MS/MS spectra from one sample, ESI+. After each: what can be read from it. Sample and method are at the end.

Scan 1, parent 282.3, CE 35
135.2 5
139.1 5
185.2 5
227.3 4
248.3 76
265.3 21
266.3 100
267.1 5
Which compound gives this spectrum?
Tentative composition C18H36NO+. This scan alone may not settle the call. Eluted at 55.5 min.

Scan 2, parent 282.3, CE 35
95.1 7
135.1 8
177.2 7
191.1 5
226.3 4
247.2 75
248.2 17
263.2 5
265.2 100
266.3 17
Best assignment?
Tentative composition C18H36NO+. This scan alone may not settle the call. Eluted at 55.5 min.

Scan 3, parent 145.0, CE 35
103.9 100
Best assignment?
Likely inorganic or metal-containing ion. (p = 0.65). Eluted at 55.6 min.

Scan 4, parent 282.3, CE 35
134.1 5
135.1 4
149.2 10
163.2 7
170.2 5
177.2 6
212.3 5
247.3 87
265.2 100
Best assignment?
Tentative composition C18H36NO+. This scan alone may not settle the call. Eluted at 55.6 min.

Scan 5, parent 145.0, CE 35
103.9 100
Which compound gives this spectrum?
Likely inorganic or metal-containing ion. (p = 0.65). Eluted at 55.6 min.

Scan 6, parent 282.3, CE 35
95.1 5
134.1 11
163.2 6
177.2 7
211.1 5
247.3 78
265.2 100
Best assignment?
Tentative composition C18H36NO+. Eluted at 55.6 min.

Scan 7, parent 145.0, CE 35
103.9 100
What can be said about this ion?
Likely inorganic or metal-containing ion. (p = 0.65). Eluted at 55.8 min.

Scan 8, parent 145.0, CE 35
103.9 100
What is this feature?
Likely inorganic or metal-containing ion. This scan alone may not settle the call. (p = 0.76). Eluted at 55.9 min.

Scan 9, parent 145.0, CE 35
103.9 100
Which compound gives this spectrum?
Likely inorganic or metal-containing ion. This scan alone may not settle the call. (p = 0.78). Eluted at 56.0 min.

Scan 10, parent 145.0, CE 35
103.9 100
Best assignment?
Likely inorganic or metal-containing ion. This scan alone may not settle the call. (p = 0.78). Eluted at 56.1 min.

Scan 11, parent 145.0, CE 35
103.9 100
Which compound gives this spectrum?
Likely inorganic or metal-containing ion. This scan alone may not settle the call. (p = 0.77). Eluted at 56.1 min.

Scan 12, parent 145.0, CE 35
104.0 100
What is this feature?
Likely inorganic or metal-containing ion. This scan alone may not settle the call. (p = 0.78). Eluted at 56.2 min.

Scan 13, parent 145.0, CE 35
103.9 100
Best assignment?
Likely inorganic or metal-containing ion. This scan alone may not settle the call. (p = 0.76). Eluted at 56.2 min.

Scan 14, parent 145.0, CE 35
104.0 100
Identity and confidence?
Likely inorganic or metal-containing ion. This scan alone may not settle the call. (p = 0.78). Eluted at 56.3 min.

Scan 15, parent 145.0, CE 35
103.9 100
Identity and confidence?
Likely inorganic or metal-containing ion. (p = 0.65). Eluted at 56.3 min.

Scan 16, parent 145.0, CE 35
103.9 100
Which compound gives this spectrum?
Likely inorganic or metal-containing ion. (p = 0.65). Eluted at 56.4 min.

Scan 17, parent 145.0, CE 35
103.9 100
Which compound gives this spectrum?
Likely inorganic or metal-containing ion. (p = 0.65). Eluted at 56.5 min.

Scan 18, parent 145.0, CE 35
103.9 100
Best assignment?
Likely inorganic or metal-containing ion. (p = 0.65). Eluted at 56.6 min.

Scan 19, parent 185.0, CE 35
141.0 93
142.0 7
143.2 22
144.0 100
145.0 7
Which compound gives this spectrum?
Likely inorganic or metal-containing ion. This scan alone may not settle the call. (p = 0.78). Eluted at 56.9 min.

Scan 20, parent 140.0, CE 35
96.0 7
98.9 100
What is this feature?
Likely inorganic or metal-containing ion. (p = 0.65). Eluted at 56.9 min.

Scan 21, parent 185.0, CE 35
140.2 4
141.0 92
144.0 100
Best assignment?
Likely inorganic or metal-containing ion. This scan alone may not settle the call. (p = 0.78). Eluted at 56.9 min.

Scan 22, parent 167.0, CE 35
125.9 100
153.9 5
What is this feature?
Likely inorganic or metal-containing ion. (p = 0.65). Eluted at 56.9 min.

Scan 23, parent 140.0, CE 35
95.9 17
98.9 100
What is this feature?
Likely inorganic or metal-containing ion. (p = 0.65). Eluted at 56.9 min.

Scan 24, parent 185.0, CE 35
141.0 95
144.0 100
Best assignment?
Likely inorganic or metal-containing ion. (p = 0.65). Eluted at 57.0 min.

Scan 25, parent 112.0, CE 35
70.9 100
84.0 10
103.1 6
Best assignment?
Likely inorganic or metal-containing ion. (p = 0.65). Eluted at 57.0 min.

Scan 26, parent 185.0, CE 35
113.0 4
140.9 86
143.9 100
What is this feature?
Likely inorganic or metal-containing ion. (p = 0.65). Eluted at 57.0 min.

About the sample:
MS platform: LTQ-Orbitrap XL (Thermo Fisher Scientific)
Sample metadata: a blank or control run
Study: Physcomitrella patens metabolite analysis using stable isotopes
